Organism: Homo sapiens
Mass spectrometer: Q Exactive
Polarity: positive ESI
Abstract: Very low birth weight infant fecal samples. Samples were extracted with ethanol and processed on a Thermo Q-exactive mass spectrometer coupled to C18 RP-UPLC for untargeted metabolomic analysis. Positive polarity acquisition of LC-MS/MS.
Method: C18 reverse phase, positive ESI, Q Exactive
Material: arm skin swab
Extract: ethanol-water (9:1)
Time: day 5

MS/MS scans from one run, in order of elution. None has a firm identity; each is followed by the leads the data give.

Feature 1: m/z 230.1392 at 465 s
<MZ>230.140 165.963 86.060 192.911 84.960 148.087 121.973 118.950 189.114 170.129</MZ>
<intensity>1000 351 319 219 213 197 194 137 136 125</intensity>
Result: The ion is C12H16N5+. A better scan would help confirm this. Some main peaks are unassigned, so the spectrum may be mixed.

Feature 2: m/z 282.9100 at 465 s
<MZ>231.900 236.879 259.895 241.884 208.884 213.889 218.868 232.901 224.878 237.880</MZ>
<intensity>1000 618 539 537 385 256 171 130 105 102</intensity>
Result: Likely inorganic or metal-containing ion.

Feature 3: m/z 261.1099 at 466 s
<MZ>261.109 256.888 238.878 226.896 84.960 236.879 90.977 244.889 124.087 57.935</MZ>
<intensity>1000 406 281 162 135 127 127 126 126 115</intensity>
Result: Best ion formula, uncertain: C13H18NaO4+. Another ion of the same compound would help confirm this. Some main peaks are unassigned, so the spectrum may be mixed.
